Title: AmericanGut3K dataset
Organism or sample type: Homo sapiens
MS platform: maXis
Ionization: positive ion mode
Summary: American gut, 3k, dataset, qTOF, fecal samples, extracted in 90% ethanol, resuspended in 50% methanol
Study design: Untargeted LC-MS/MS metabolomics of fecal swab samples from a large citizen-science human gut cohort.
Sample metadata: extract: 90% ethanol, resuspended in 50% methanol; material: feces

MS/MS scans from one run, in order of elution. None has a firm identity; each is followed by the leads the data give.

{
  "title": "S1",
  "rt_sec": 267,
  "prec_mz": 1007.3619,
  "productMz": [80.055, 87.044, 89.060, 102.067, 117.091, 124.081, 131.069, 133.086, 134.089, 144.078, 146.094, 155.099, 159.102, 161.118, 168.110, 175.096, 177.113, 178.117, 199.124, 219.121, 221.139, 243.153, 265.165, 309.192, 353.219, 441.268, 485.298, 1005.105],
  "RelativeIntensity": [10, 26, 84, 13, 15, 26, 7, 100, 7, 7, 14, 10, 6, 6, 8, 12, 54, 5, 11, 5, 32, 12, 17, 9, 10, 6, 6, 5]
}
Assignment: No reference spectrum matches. No formula scored well. Fragments with one fitting formula: 159.102 C8H15O3+, 117.091 C6H13O2+, 89.060 C4H9O2+, 87.044 C4H7O2+.

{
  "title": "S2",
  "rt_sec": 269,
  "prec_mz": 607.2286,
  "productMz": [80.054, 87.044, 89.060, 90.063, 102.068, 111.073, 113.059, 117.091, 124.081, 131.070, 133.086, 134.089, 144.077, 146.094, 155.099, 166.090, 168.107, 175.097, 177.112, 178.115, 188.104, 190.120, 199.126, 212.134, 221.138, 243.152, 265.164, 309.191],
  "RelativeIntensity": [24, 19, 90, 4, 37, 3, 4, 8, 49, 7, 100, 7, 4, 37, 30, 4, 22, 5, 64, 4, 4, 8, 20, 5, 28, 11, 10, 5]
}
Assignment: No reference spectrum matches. No formula scored well. Fragments with one fitting formula: 89.060 C4H9O2+, 87.044 C4H7O2+.

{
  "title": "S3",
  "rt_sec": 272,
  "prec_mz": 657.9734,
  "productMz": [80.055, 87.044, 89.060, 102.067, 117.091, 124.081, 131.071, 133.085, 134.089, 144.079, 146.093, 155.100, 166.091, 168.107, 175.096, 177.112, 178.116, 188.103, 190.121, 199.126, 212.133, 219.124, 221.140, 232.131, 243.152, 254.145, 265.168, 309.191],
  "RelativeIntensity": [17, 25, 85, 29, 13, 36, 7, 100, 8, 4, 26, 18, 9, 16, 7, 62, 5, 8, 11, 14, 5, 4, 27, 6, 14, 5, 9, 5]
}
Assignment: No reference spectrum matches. No formula scored well. Fragments with one fitting formula: 131.071 C6H11O3+, 117.091 C6H13O2+, 89.060 C4H9O2+, 87.044 C4H7O2+.

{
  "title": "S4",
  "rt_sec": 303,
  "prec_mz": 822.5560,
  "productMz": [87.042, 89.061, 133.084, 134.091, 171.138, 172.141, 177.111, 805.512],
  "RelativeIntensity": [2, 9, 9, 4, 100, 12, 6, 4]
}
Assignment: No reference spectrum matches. No formula scored well. Fragments with one fitting formula: 171.138 C10H19O2+, 89.061 C4H9O2+.
